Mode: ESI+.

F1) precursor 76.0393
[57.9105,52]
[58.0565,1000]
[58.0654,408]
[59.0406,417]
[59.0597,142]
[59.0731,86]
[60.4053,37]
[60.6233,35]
The ion is C2H6NO2+. Some main peaks are unassigned, so the spectrum may be mixed. Eluted at 639 s.

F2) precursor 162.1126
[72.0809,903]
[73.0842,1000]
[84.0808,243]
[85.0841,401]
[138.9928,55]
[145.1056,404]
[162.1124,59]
The ion is C7H16NO3+. Some main peaks are unassigned, so the spectrum may be mixed. Eluted at 752 s.

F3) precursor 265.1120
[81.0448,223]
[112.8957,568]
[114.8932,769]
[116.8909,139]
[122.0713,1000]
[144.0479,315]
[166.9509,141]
The ion is C12H17N4OS+. Some main peaks are unassigned, so the spectrum may be mixed. Eluted at 453 s.

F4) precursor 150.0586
[56.0498,914] [C3H6N+ (loss of C2H6O2S)]
[61.0109,386] [C2H5S+ (loss of C3H7NO2)]
[70.0653,368] [C4H8N+ (loss of CH4O2S)]
[84.0809,179] [C5H10N+ (loss of H2O2S)]
[85.0841,285]
[86.0511,263]
[88.0668,584]
[88.0758,388] [C4H10NO+ (loss of CH2OS)]
[102.0550,266] [C4H8NO2+ (loss of CH4S)]
[103.0769,193]
[104.0530,769] [C4H10NS+ (loss of CH2O2)]
[106.0773,369]
[114.0915,245]
[132.0751,176]
[132.0840,151]
[132.1019,1000]
[133.0319,703] [C5H9O2S+ (loss of NH3)]
[150.0564,217]
The ion is C5H12NO2S+. Likely class: Carboxylic acids and derivatives. Eluted at 746 s.

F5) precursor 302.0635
[84.0443,197] [C4H6NO+]
[88.0393,222] [C3H6NO2+]
[98.0601,177] [C5H8NO+]
[102.0452,389]
[108.0444,227] [C6H6NO+]
[126.0550,1000] [C6H8NO2+]
[129.0377,179]
[133.0591,163]
[134.0448,293] [C4H8NO4+]
[138.0552,194] [C7H8NO2+]
[147.0482,180]
[149.0780,231]
[150.0553,198] [C8H8NO2+]
[168.0658,265]
[199.0619,229]
[206.0215,371] [C6H9NO5P+ (loss of C2H8O4)]
[217.0723,304]
[266.0971,269]
[M+H]+ of C8H16NO9P; best candidate, uncertain: N-Acetyl-D-Glucosamine 6-Phosphate, CC(=O)NC1C(O)OC(COP(=O)(O)O)C(O)C1O. Eluted at 631 s.
Candidates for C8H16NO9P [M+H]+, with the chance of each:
  N-Acetyl-D-Glucosamine 6-Phosphate, CC(=O)NC1C(O)OC(COP(=O)(O)O)C(O)C1O, p=0.59
  CC(=O)NC(C=O)C(O)C(O)C(O)COP(=O)(O)O, p=0.07
  other, p=0.34

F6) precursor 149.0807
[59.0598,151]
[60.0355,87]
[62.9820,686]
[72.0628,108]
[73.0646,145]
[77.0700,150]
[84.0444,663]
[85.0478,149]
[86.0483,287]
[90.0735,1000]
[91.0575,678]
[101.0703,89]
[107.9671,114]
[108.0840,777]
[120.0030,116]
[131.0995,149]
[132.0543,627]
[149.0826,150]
Neutral losses: NH3 to 132.0543. Fragments with one fitting formula: 84.0444 C4H6NO+, 73.0646 C4H9O+. Possible markers: 84.0444 (glutamate or glutamine fragment). Eluted at 547 s.

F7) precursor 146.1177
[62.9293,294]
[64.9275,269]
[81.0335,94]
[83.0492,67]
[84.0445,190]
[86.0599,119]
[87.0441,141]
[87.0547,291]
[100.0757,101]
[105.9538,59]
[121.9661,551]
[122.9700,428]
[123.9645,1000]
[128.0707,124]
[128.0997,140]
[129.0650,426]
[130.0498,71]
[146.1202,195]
Best ion formula, uncertain: C7H16NO2+. Some main peaks are unassigned, so the spectrum may be mixed. Eluted at 621 s.

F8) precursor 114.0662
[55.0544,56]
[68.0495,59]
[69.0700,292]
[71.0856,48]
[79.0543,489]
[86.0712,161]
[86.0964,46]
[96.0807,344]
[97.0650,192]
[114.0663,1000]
Best ion formula, uncertain: C4H8N3O+. The call may need more than this one scan. Eluted at 455 s.

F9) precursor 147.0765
[84.0444,1000] [C4H6NO+ (loss of CH5NO2)]
[101.0710,58] [C4H9N2O+ (loss of CH2O2)]
[102.0550,53] [C4H8NO2+ (loss of CH3NO)]
[104.9922,109]
[105.9957,70]
[123.9645,77]
[130.0500,607] [C5H8NO3+ (loss of NH3)]
[147.0764,31] [C5H11N2O3+ precursor]
[M+H]+ of C5H10N2O3; a weak lead is Glutamine, NC(=O)CCC(N)C(=O)O or something close to it. Eluted at 566 s.
Candidates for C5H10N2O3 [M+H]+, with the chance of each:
  Glutamine, NC(=O)CCC(N)C(=O)O, p=0.49
  other, p=0.51

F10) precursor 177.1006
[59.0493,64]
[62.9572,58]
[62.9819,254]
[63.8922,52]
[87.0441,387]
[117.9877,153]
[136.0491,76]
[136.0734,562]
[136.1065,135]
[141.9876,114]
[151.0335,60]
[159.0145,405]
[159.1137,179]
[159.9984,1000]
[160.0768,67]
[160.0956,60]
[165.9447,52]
Fragments with one fitting formula: 59.0493 C3H7O+. Eluted at 574 s.

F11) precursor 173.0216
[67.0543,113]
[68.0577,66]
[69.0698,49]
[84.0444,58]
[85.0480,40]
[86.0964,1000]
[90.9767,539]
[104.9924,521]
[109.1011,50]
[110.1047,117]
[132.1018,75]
Fragments with one fitting formula: 84.0444 C4H6NO+. Eluted at 542 s.

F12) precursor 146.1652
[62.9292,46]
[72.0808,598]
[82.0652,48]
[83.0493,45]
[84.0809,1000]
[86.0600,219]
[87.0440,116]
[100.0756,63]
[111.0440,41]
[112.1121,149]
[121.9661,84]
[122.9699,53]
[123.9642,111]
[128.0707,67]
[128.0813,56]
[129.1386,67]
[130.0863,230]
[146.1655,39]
Likely spermidine, NCCCCNCCCN (C7H19N3, [M+H]+). Some main peaks are unassigned, so the spectrum may be mixed. Eluted at 754 s.

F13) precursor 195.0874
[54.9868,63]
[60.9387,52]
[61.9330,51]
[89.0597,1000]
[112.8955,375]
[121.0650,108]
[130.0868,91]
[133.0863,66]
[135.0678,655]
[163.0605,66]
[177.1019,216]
Fragments with one fitting formula: 163.0605 C6H11O5+, 133.0863 C6H13O3+, 121.0650 C8H9O+, 89.0597 C4H9O2+. Possible markers: 89.0597 (polyethylene glycol unit). Eluted at 484 s.

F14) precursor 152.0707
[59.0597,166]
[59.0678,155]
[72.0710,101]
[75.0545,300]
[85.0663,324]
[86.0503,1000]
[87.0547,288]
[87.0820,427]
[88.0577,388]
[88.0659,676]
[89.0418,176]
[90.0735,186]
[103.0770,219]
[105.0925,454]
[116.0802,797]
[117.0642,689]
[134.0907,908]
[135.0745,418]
Best ion formula, uncertain: C8H10NO2+. Some main peaks are unassigned, so the spectrum may be mixed. Eluted at 609 s.

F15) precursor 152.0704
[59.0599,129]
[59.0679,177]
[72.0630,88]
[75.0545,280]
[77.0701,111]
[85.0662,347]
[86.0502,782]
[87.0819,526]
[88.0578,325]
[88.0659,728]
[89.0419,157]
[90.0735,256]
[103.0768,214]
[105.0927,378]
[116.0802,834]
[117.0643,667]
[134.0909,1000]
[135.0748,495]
Best ion formula, uncertain: C8H10NO2+. Some main peaks are unassigned, so the spectrum may be mixed. Eluted at 740 s.

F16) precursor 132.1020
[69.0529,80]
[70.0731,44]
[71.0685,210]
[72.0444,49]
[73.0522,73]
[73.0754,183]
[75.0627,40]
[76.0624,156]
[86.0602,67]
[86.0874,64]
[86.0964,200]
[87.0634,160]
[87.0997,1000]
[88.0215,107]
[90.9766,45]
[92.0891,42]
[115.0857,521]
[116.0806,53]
C6H14NO2+; most likely C6H13NO2 as [M+H]+. No structure assigned. Some main peaks are unassigned, so the spectrum may be mixed. Eluted at 524 s.

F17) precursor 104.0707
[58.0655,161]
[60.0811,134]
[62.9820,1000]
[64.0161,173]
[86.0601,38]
C4H10NO2+; most likely C4H9NO2 as [M+H]+. No structure assigned. Eluted at 526 s.

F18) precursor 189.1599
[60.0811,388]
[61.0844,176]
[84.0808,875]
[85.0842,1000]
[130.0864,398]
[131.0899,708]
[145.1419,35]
The ion is C9H21N2O2+. Some main peaks are unassigned, so the spectrum may be mixed. Eluted at 726 s.

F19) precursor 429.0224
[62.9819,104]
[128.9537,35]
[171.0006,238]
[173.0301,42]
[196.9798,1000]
Reads as inorganic or metal-containing ion. Eluted at 528 s.

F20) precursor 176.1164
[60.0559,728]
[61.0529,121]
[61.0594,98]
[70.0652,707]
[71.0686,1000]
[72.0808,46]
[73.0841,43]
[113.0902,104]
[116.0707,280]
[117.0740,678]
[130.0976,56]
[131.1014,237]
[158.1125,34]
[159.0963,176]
Fragments with one fitting formula: 116.0707 C5H10NO2+, 70.0652 C4H8N+. Possible markers: 70.0652 (proline immonium). Eluted at 719 s.

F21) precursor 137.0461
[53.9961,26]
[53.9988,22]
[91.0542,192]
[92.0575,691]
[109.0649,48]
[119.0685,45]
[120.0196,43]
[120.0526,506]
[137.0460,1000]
Best ion formula, uncertain: C4H10NO2S+. The selected precursor is its M+1 isotope peak. Eluted at 445 s.

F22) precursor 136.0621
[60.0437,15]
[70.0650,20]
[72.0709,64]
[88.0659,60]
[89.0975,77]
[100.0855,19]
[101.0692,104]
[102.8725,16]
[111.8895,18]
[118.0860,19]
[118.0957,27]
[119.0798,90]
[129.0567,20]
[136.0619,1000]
Best ion formula, uncertain: C5H6N5+. Eluted at 683 s.

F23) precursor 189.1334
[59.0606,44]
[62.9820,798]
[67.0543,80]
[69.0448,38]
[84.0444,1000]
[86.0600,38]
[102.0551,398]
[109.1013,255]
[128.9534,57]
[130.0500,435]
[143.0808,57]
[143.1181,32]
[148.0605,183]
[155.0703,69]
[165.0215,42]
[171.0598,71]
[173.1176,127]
Fragments with one fitting formula: 102.0551 C4H8NO2+, 84.0444 C4H6NO+. Possible markers: 84.0444 (glutamate or glutamine fragment). Eluted at 596 s.

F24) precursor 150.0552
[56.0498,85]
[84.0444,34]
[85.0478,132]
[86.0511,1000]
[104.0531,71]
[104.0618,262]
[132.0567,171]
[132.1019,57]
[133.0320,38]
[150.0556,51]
Best ion formula, uncertain: C8H8NO2+. Some main peaks are unassigned, so the spectrum may be mixed. Eluted at 603 s.

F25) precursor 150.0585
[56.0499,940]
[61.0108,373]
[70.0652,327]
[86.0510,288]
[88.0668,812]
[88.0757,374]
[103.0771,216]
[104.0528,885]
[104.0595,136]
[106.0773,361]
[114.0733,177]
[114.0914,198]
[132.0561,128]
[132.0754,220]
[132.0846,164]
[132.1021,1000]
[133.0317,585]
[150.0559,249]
The ion is C5H12NO2S+. Eluted at 711 s.

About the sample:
Organism: Mus musculus
Instrument: Q Exactive
Run details: method: Q Exactive; 13C6-glucose labelling; material: bone marrow-derived macrophages
Study: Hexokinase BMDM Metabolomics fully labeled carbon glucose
Tags: Hexokinase
